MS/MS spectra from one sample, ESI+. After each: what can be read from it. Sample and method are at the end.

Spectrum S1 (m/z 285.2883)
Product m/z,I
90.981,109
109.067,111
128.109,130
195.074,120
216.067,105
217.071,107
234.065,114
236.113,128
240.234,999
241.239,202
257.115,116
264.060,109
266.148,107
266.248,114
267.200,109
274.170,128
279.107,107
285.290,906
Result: Ion formula probably C17H37N2O+. This scan alone may not settle the call. Elutes at 4.8 min.

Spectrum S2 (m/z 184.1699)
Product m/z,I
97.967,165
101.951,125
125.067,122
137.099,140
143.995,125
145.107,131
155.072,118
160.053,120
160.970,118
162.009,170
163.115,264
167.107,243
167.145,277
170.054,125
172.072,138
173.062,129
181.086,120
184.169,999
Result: Ion formula probably C11H22NO+. Much of the strong signal is not assigned to this ion. Elutes at 3.4 min.

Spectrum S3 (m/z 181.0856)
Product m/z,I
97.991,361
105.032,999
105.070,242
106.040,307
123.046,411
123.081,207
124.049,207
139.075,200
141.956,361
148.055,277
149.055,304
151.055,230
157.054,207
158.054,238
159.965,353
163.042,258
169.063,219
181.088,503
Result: Likely formula C10H12O3 ([M+H]+, ion C10H13O3+). Much of the strong signal is not assigned to this ion. Elutes at 3.6 min.

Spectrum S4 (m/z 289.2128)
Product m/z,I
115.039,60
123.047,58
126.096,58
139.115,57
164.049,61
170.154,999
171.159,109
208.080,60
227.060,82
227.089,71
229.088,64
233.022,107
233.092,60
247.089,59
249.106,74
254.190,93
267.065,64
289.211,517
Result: By mass alone: 115.039 C5H7O3+. Elutes at 3.3 min.

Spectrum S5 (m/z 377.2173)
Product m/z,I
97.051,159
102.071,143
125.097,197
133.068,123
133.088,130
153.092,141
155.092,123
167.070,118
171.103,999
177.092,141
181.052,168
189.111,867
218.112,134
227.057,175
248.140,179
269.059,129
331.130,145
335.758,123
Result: Ion formula probably C18H33O8+. Elutes at 3.3 min.

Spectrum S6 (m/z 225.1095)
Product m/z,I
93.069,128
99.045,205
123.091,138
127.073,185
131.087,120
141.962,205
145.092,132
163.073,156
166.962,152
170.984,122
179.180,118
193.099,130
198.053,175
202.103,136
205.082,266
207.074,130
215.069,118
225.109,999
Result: Ion formula C10H18NaO4+; adduct and structure open. This ion alone may not settle the call. Elutes at 3.6 min.

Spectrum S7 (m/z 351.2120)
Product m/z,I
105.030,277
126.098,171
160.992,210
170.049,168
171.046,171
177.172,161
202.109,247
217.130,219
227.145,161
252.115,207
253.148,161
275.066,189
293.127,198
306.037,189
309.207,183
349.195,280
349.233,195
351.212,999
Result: Ion formula probably C18H32NaO5+. This ion alone may not settle the call. Much of the strong signal is not assigned to this ion. Elutes at 4.5 min.

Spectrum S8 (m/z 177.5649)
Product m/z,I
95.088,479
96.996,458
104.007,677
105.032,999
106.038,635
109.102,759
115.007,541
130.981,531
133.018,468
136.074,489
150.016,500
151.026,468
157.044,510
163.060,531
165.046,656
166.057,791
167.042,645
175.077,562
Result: No annotation. Elutes at 4.1 min.

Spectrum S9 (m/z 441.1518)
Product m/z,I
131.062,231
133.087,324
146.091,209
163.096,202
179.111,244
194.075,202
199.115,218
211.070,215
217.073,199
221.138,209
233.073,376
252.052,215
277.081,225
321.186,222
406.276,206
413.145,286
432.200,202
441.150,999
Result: Ion formula C22H26NaO8+; adduct and structure open. This ion alone may not settle the call. Much of the strong signal is not assigned to this ion. Elutes at 3.8 min.

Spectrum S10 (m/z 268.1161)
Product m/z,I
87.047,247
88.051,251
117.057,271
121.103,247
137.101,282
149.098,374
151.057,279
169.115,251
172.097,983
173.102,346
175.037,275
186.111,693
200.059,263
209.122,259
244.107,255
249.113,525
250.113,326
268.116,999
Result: Ion formula probably C11H19NNaO5+. This ion alone may not settle the call. Elutes at 3.1 min.

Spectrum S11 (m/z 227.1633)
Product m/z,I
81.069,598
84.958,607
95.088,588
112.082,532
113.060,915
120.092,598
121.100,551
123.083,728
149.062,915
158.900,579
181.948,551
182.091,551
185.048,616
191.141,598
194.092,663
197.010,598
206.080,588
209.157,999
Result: Ion formula probably C13H23O3+. This scan alone may not settle the call. Much of the strong signal is not assigned to this ion. Elutes at 3.1 min.

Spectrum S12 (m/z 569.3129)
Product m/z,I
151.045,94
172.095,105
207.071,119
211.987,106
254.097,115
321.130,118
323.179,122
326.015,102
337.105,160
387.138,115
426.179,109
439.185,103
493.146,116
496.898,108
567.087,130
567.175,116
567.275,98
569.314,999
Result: Ion formula probably C24H50NaO13+. This ion alone may not settle the call. Much of the strong signal is not assigned to this ion. Elutes at 3.1 min.

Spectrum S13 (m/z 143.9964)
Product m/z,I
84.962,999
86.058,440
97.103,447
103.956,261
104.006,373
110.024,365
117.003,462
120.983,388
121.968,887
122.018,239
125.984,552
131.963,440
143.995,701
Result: Likely inorganic or metal-containing ion. This scan alone may not settle the call. Estimated probability 0.64. Elutes at 5.2 min.

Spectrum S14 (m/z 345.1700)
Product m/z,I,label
105.033,362,C7H5O+
137.060,132,C8H9O2+
138.064,95,
152.088,100,
163.076,999,C10H11O2+
164.080,92,
165.085,139,
170.153,546,
177.091,720,C11H13O2+
178.095,137,
191.043,103,
195.104,116,
221.119,210,C13H17O3+
222.120,117,
263.086,182,
266.154,94,
275.109,111,C19H15O2+ (loss of CH10O3)
328.152,116,
Result: Likely formula C20H24O5 ([M+H]+, ion C20H25O5+). Estimated probability 0.72. Elutes at 3.2 min.

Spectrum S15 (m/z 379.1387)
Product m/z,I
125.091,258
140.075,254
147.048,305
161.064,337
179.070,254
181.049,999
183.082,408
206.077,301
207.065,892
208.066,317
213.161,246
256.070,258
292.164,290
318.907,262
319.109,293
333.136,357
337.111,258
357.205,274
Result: Ion formula probably C19H23O8+. This scan alone may not settle the call. Much of the strong signal is not assigned to this ion. Elutes at 3.1 min.

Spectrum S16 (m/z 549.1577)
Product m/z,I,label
110.062,60,
181.050,86,C9H9O4+
233.080,80,
236.037,57,
273.703,60,
281.107,62,
284.075,59,
308.149,100,
336.899,74,
337.106,813,C18H18NaO5+
337.192,80,
338.109,248,
339.109,96,
343.153,63,
365.189,61,
407.092,57,C17H20NaO10+
434.887,78,
549.159,999,precursor
Result: Ion formula probably C24H30NaO13+. This ion alone may not settle the call. Estimated probability 0.75. Elutes at 3.4 min.

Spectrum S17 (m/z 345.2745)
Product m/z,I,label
163.076,113,C10H11O2+
226.217,999,C14H28NO+
227.220,202,
228.224,46,
345.276,572,precursor
Result: Likely CCCCCCCCCCCC(=O)NCCN(CCO)CC(=O)O or a close isomer (C18H36N2O4, [M+H]+). Estimated probability 0.74. Elutes at 4.7 min.
Chance of each structure for C18H36N2O4 [M+H]+: CCCCCCCCCCCC(=O)NCCN(CCO)CC(=O)O: 0.74; something else: 0.26

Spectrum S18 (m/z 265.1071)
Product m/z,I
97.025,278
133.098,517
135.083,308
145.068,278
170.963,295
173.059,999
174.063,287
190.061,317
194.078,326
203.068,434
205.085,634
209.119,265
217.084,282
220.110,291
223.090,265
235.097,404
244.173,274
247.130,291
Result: Ion formula probably C14H17O5+. Much of the strong signal is not assigned to this ion. Elutes at 3.8 min.

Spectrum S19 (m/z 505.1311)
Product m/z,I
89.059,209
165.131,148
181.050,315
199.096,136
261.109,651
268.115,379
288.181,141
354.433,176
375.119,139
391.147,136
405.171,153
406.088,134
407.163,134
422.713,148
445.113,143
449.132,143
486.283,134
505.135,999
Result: Ranked ion formulas (unconfirmed): C19H25N2O14+ (68% of fragment height). Losses from the precursor: C2H4O2 to 445.113. By mass alone: 89.059 C4H9O2+. Commonly read as 89.059 (polyethylene glycol unit), though other structures fit. Elutes at 3.1 min.

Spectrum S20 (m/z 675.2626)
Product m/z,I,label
102.053,164,
137.061,285,C8H9O2+
151.040,749,C8H7O3+
152.042,261,
163.076,360,C10H11O2+
170.049,188,
181.049,168,C9H9O4+
197.123,173,
217.100,166,C17H13+
295.080,158,C14H15O7+
303.174,175,C22H23O+
313.090,632,C14H17O8+
335.177,300,C26H23+
337.104,552,
344.155,168,
365.133,999,
607.611,160,
673.332,160,
Result: Likely formula C34H42O14 ([M+H]+, ion C34H43O14+). Class: Lignan glycosides. This scan alone may not settle the call. Estimated probability 0.92. Elutes at 3.7 min.
Chance of each structure for C34H42O14 [M+H]+: COc1cc(CC(CO)C(CO)Cc2ccc(OC3OC(COC(=O)c4ccc(O)c(OC)c4)C(O)C(O)C3O)c(OC)c2)ccc1O: 0.44; something else: 0.56

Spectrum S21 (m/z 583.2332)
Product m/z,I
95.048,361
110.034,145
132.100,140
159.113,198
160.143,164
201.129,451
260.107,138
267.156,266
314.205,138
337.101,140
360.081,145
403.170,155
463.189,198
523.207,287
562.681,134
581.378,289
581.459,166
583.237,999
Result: Losses from the precursor: C6H12O6 to 403.170. By mass alone: 160.143 C7H18N3O+. Elutes at 4.6 min.

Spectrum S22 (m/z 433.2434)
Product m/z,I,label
97.098,86,
98.103,95,
125.097,270,C8H13O+
171.102,352,C9H15O3+
189.110,90,
227.128,999,C12H19O4+
228.130,104,
245.139,648,C12H21O5+
246.145,230,
295.155,100,
337.130,100,
397.223,286,C21H33O7+ (loss of 2 H2O)
398.227,108,
415.233,895,C21H35O8+ (loss of H2O)
415.310,144,
416.237,123,
417.236,108,
431.279,95,
Result: Ion formula probably C21H37O9+. Elutes at 4.5 min.

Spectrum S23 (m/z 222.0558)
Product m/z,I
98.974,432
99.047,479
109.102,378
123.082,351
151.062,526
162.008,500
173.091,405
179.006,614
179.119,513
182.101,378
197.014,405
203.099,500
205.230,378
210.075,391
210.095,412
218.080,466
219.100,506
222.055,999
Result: Ion formula probably C9H13NNaO2S+. This ion alone may not settle the call. Much of the strong signal is not assigned to this ion. Elutes at 4.0 min.

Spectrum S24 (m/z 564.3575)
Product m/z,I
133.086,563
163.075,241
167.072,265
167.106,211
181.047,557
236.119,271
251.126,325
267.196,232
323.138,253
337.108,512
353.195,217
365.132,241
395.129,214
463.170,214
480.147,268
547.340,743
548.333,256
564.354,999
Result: Ion formula probably C24H54NO13+. This scan alone may not settle the call. Much of the strong signal is not assigned to this ion. Elutes at 3.1 min.

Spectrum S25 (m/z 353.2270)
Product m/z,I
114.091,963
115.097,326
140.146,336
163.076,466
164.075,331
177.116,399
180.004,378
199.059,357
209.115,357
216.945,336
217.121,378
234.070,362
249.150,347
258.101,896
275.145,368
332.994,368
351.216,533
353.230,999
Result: Ion formula probably C18H34NaO5+. This ion alone may not settle the call. Much of the strong signal is not assigned to this ion. Elutes at 4.3 min.

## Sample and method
Species: Homo sapiens
Instrument: maXis (Bruker Daltonics maXis series)
Study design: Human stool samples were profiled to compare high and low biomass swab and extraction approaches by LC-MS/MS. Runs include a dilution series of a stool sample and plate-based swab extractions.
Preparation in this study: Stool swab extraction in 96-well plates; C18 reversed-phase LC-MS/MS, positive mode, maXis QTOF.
Material: human stool
Dataset: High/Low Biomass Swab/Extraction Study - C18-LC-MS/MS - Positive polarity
